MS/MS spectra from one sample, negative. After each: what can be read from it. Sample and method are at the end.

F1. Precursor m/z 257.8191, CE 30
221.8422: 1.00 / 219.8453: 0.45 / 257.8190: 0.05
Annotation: Reads as inorganic or metal-containing ion. Observed at 257 s.

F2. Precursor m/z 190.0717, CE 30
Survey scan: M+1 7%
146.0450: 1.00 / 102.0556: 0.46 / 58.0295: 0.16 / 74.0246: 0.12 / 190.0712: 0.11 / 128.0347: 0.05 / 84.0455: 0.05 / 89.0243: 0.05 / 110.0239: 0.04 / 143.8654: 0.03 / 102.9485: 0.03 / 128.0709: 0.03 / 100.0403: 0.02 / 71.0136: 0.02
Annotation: Tentatively N-lactoylthreonine, CC(O)C(=O)NC(C(=O)O)C(C)O (C7H13NO5, [M-H]-). Likely class: Carboxylic acids and derivatives. Observed at 258 s.
Candidates for C7H13NO5 [M-H]-, with the chance of each: N-lactoylthreonine, CC(O)C(=O)NC(C(=O)O)C(C)O (0.67); none of these (0.33)
Peak assignments: 58.0295 C2H4NO-; 74.0246 C2H4NO2-; 84.0455 C4H6NO-; 89.0243 C3H5O3-; 102.0556 C4H8NO2- loss of C3H4O3; 128.0347 C5H6NO3- loss of C2H6O2; 146.0450 C5H8NO4- loss of C2H4O; 190.0712 precursor

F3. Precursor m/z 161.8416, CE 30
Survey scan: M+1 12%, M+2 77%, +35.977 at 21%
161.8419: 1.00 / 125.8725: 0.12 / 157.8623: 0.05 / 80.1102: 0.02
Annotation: Reads as inorganic or metal-containing ion. A better scan would help confirm this. Observed at 259 s.

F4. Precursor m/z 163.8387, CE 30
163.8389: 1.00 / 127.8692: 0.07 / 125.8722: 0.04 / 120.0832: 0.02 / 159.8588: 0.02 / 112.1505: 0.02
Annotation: Reads as inorganic or metal-containing ion. Observed at 260 s.

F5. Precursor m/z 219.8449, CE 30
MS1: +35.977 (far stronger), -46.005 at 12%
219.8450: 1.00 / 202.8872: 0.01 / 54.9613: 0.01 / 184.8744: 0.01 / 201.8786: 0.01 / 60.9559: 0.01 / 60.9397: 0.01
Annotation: Reads as inorganic or metal-containing ion. Observed at 260 s.

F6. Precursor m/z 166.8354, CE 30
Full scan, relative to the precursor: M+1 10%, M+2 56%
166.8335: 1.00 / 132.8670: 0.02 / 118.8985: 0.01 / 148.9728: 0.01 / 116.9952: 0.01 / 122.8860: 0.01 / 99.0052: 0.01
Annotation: Reads as inorganic or metal-containing ion. Observed at 261 s.

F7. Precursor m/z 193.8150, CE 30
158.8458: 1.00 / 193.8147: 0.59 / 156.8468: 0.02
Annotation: Reads as inorganic or metal-containing ion. Observed at 262 s.

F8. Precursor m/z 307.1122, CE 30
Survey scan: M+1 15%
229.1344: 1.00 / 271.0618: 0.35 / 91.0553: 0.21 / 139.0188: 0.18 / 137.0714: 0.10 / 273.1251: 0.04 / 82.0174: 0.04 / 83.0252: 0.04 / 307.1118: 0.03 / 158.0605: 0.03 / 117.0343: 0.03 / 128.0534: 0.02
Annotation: [M-H]- of C15H20N2O3S, probably benzylpenilloic acid, CC1(C)SC(CNC(=O)Cc2ccccc2)NC1C(=O)O. Likely class: Carboxylic acids and derivatives. Observed at 263 s.
Candidates for C15H20N2O3S [M-H]-, with the chance of each: benzylpenilloic acid, CC1(C)SC(CNC(=O)Cc2ccccc2)NC1C(=O)O (0.71); none of these (0.29)
Peak assignments: 91.0553 C7H7-; 137.0714 C7H9N2O-; 229.1344 C14H17N2O- loss of CH2O2S; 273.1251 C15H17N2O3- loss of H2S; 307.1118 precursor

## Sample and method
Acquired on: Thermo Q Exactive HF hybrid Orbitrap
Run details: run type: pooled QC; chromatography: HILIC; XBridge BEH Amide (100 x 2.1mm,2.5um); material: HEK cells
Dataset: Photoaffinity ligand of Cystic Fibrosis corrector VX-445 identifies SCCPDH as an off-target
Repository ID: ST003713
